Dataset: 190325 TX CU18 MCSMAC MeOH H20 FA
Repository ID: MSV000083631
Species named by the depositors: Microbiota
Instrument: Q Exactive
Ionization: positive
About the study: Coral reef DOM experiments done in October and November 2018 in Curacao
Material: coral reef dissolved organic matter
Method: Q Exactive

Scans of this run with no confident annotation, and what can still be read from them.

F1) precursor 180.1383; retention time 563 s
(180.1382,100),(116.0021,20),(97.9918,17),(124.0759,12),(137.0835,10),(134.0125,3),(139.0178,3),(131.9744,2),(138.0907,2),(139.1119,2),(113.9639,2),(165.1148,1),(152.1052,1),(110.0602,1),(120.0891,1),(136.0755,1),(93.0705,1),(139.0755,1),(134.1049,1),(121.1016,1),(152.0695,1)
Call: Composition C11H18NO+; not identified further.

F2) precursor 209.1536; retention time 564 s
(209.1532,100) "C13H21O2+ precursor",(84.9603,20),(153.0909,18) "C9H13O2+",(149.0961,13) "C10H13O+",(107.0858,12) "C8H11+",(121.1013,10) "C9H13+",(135.1168,10) "C10H15+",(135.0805,9) "C9H11O+",(93.0703,9) "C7H9+",(149.1324,8) "C11H17+",(191.1065,8),(163.1117,8) "C11H15O+",(177.0909,7),(191.1429,7) "C13H19O+",(133.1012,6) "C10H13+",(149.0599,6),(95.0860,5) "C7H11+",(143.9969,5),(102.9706,5),(151.1118,5) "C10H15O+",(131.0856,5) "C10H11+",(81.0704,5) "C6H9+"
Call: Composition C13H21O2+; not identified further. Confidence 1.00.

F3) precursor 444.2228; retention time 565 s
(316.1753,100) "C15H26NO6+",(444.2185,33),(198.1125,22) "C10H16NO3+",(226.1074,19) "C11H16NO4+",(395.1687,18),(116.0709,15) "C5H10NO2+",(363.1430,12),(111.0443,12) "C6H7O2+",(317.1381,12),(335.1484,11),(349.1644,11) "C19H25O6+",(367.1751,10) "C19H27O7+",(377.1584,10),(409.1802,10),(163.0752,10) "C10H11O2+",(403.1719,9),(303.1223,9),(275.1279,9),(377.1965,9),(135.0804,8) "C9H11O+",(257.1173,8),(289.1434,8)
Call: Best ion formula, uncertain: C21H34NO9+. Confidence 0.78.
